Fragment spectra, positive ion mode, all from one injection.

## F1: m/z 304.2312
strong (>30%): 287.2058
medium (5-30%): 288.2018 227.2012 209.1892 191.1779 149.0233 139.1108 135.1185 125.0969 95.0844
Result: Ion formula probably C16H34NO2S+. This scan alone may not settle the call. Retention time: 394 s.

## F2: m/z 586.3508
strong (>30%): 568.3402 [C30H51NO7P+] 184.0722 [C5H15NO4P+]
medium (5-30%): 584.3359 570.3494 569.3441 566.3218 525.2565 185.0759 125.0003 [C2H6O4P+] 104.1067 [C5H14NO+]
Result: Ion C30H53NO8P+, likely [M+H]+ of C30H52NO8P; structure open. Retention time: 394 s.

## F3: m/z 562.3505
strong (>30%): 545.3439 544.3410 [C28H51NO7P+] 184.0734 [C5H15NO4P+] 104.1068 [C5H14NO+]
medium (5-30%): 562.3541 [C28H53NO8P+ (precursor)] 542.3245 124.9989 [C2H6O4P+]
weak (<5%): 546.3471 543.3286 185.0765
Result: Likely the lipid PC 20:2 (C28H52NO8P, [M+H]+). Retention time: 395 s.

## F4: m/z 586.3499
strong (>30%): 568.3376 [C30H51NO7P+] 184.0736 [C5H15NO4P+] 104.1067 [C5H14NO+]
medium (5-30%): 586.3529 [C30H53NO8P+ (precursor)] 584.3325 570.3465 569.3468 [C30H52NO7P+•] 566.3203 525.2601 124.9990 [C2H6O4P+]
Result: Ion C30H53NO8P+, likely [M+H]+ of C30H52NO8P; structure open. Class: Glycerophospholipids. Retention time: 396 s.

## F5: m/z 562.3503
strong (>30%): 545.3414 544.3404 [C28H51NO7P+] 184.0732 [C5H15NO4P+] 104.1068 [C5H14NO+]
medium (5-30%): 562.3511 [C28H53NO8P+ (precursor)] 546.3383 543.3257 542.3272 185.0783 86.0974
Result: Ion C28H53NO8P+, likely [M+H]+ of C28H52NO8P; structure open. Class: Glycerophospholipids. This scan alone may not settle the call. Retention time: 397 s.

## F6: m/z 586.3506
strong (>30%): 568.3387 [C30H51NO7P+] 184.0735 [C5H15NO4P+] 104.1065 [C5H14NO+]
medium (5-30%): 586.3581 584.3369 569.3431 567.3304 566.3237 124.9998 [C2H6O4P+] 86.0949
Result: Ion C30H53NO8P+, likely [M+H]+ of C30H52NO8P; structure open. Class: Glycerophospholipids. Retention time: 397 s.

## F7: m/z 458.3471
strong (>30%): 458.3486 [C25H48NO6+ (precursor)]
medium (5-30%): 85.0286 [C4H5O2+]
weak (<5%): 316.2613 315.2514 [C18H35O4+] 279.2342 251.2344 175.0461 123.1172 [C9H15+] 111.1193 97.1026
Result: Ion formula probably C25H48NO6+. This scan alone may not settle the call. Retention time: 399 s.

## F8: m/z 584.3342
strong (>30%): 568.3380 566.3256 184.0731 [C5H15NO4P+] 104.1062 [C5H14NO+]
medium (5-30%): 584.3370 [C30H51NO8P+ (precursor)] 569.3444 567.3276 525.2570 185.0723 124.9999 [C2H6O4P+]
Result: Ion C30H51NO8P+, likely [M+H]+ of C30H50NO8P; structure open. Retention time: 399 s.

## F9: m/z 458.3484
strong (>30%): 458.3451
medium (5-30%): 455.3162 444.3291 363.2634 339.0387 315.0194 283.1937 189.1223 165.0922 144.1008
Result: Ion formula probably C25H48NO6+. This scan alone may not settle the call. Retention time: 401 s.

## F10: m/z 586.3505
strong (>30%): 568.3339 184.0730 [C5H15NO4P+] 104.1073 [C5H14NO+]
medium (5-30%): 570.3636 569.3364 566.3202 551.3548 550.3234 185.0761 124.9996 [C2H6O4P+]
Result: Ion C30H53NO8P+, likely [M+H]+ of C30H52NO8P; structure open. Retention time: 402 s.

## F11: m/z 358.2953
strong (>30%): 358.2956 [C20H40NO4+ (precursor)] 85.0278 [C4H5O2+]
medium (5-30%): 339.2520 314.1571 299.2268 111.0796 [C7H11O+]
weak (<5%): 248.9158 204.1432 195.1159 144.0997
Result: Ion formula probably C20H40NO4+. Retention time: 402 s.

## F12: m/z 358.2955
strong (>30%): 358.2956 [C20H40NO4+ (precursor)] 85.0281 [C4H5O2+]
medium (5-30%): 299.2214 [C17H31O4+]
weak (<5%): 341.1903 197.1923 171.1268 147.1158 [C11H15+] 144.1051 135.0892 91.0521
Result: Ion formula probably C20H40NO4+. Retention time: 403 s.

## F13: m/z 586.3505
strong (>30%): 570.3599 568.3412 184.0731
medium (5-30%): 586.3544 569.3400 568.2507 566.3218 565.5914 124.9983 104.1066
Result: Ion formula C28H54NNaO8P+; adduct and structure open. Another ion of the same compound would help confirm this. Retention time: 403 s.

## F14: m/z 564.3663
strong (>30%): 546.3605 184.0719 [C9H12O4+•] 104.1060 [C5H14NO+]
medium (5-30%): 562.3510 548.3668 547.3500 544.3425 525.9943 185.0749 124.9990 [C2H6O4P+]
Result: Ion C28H55NO8P+, likely [M+H]+ of C28H54NO8P; structure open. This scan alone may not settle the call. Retention time: 403 s.

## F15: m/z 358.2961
strong (>30%): 358.2953 [C20H40NO4+ (precursor)] 85.0288 [C4H5O2+]
medium (5-30%): 299.2243
weak (<5%): 334.1542 212.9382 197.1880 184.0730 144.1001 86.0309 81.0694 [C6H9+]
Result: Ion formula probably C20H40NO4+. This scan alone may not settle the call. Retention time: 405 s.

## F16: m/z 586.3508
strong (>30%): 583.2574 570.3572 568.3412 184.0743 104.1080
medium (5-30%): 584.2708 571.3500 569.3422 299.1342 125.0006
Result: Ion formula probably C30H53NO8P+. Retention time: 406 s.

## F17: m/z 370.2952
strong (>30%): 370.2963 [C21H40NO4+ (precursor)] 85.0283 [C4H5O2+]
weak (<5%): 312.2219 311.2223 [C18H31O4+] 192.1818 191.1801 [C14H23+] 144.0985 137.0627 86.0307
Result: Ion formula C21H40NO4+; adduct and structure open. This scan alone may not settle the call. Retention time: 407 s.

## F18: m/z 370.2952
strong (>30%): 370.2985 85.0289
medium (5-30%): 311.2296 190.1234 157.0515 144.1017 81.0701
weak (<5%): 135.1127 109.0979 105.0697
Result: Fragments with one fitting formula: 144.1017 C7H14NO2+, 135.1127 C5H15N2O2+, 105.0697 C8H9+, 81.0701 C6H9+. Candidate ion formulas, none certain: C21H40NO4+ 0.11. Retention time: 409 s.

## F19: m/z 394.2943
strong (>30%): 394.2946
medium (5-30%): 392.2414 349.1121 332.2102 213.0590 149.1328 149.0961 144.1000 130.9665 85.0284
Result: Ion formula probably C23H40NO4+. Retention time: 413 s.

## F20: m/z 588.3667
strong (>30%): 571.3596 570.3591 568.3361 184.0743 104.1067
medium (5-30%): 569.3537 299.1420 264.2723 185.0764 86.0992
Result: Ion formula probably C30H55NO8P+. This scan alone may not settle the call. Retention time: 414 s.

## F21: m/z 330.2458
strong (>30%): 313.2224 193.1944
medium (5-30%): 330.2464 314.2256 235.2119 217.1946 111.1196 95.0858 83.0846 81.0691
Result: Ion formula probably C18H36NO2S+. This scan alone may not settle the call. Retention time: 414 s.

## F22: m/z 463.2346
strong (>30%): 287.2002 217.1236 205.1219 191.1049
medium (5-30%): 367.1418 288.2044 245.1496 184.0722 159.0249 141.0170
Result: Ion formula probably C25H35O8+. This scan alone may not settle the call. Retention time: 414 s.

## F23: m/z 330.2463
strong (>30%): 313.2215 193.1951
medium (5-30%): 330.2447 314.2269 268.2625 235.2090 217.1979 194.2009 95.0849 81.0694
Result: Ion formula probably C18H36NO2S+. This scan alone may not settle the call. Retention time: 415 s.

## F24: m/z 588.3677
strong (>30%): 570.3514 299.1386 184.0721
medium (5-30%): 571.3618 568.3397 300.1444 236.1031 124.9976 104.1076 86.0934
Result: Ion formula C30H55NO8P+; adduct and structure open. This scan alone may not settle the call. Retention time: 416 s.

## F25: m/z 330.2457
strong (>30%): 313.2197 [C18H33O2S+] 235.2058 [C16H27O+] 193.1942 [C14H25+]
medium (5-30%): 217.1966 123.1179 109.1015 [C8H13+] 107.0836 95.0846 [C7H11+] 93.0683 83.0853 [C6H11+]
Result: Ion formula probably C18H36NO2S+. Retention time: 416 s.
Possible structures for C18H32O2S [M+NH4]+ (probability): Triprene, CCSC(=O)C=C(C)C=CCC(C)CCCC(C)(C)OC (0.14); none of these (0.86)

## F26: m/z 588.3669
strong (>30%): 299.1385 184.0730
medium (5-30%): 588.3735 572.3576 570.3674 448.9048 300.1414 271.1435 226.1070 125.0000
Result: Ion formula C30H55NO8P+; adduct and structure open. This scan alone may not settle the call. Retention time: 417 s.

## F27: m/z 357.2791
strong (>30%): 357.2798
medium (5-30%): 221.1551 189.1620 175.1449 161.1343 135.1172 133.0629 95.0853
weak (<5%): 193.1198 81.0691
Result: Ion formula C24H37O2+; adduct and structure open. Retention time: 417 s.

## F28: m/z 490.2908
strong (>30%): 490.2926 431.2154 [C19H37NaO7P+]
medium (5-30%): 488.2890 487.7796 432.2198 286.2428 285.2349 184.0764 [C12H10NO+] 146.9832 [C4H4O4P+] 104.1058
Result: Tentatively the lipid LPC 14:0 (C22H46NO7P, [M+Na]+). This scan alone may not settle the call. Retention time: 419 s.

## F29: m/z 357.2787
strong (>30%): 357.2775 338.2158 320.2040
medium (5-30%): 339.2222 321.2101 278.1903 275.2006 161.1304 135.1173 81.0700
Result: Ion formula C24H37O2+; adduct and structure open. This scan alone may not settle the call. Some main peaks are unassigned, so the spectrum may be mixed. Retention time: 420 s.

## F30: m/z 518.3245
strong (>30%): 184.0735 [C5H15NO4P+]
medium (5-30%): 518.3231 [C26H49NO7P+ (precursor)] 185.0778 125.0005 [C2H6O4P+]
Result: Likely the lipid LPC 18:3 (C26H48NO7P, [M+H]+). Retention time: 421 s.

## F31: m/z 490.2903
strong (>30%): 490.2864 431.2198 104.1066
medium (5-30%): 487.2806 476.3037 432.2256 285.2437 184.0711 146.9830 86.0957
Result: Fragments with one fitting formula: 104.1066 C5H14NO+, 86.0957 C5H12N+. Often a marker: 104.1066 (choline); isomers are possible. Retention time: 421 s.

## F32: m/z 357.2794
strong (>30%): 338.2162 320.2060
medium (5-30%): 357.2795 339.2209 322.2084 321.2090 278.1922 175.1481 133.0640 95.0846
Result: Ion formula C24H37O2+; adduct and structure open. This scan alone may not settle the call. Some main peaks are unassigned, so the spectrum may be mixed. Retention time: 421 s.

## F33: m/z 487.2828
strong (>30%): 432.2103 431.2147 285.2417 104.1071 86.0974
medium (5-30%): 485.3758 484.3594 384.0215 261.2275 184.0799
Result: Fragments with one fitting formula: 104.1071 C5H14NO+. Often a marker: 104.1071 (choline); isomers are possible. Retention time: 421 s.

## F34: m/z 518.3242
strong (>30%): 184.0733 [C5H15NO4P+]
medium (5-30%): 518.3246 [C26H49NO7P+ (precursor)] 185.0781 125.0002 [C2H6O4P+] 86.0954 [C5H12N+]
Result: Likely the lipid LPC 18:3 (C26H48NO7P, [M+H]+). Retention time: 422 s.

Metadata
Species: Homo sapiens
Acquired on: maXis 4G
Preparation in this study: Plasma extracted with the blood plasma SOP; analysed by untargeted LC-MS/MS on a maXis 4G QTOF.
Material: blood plasma
Clinical group: healthy
Data set: Nobel twin study blood plasma
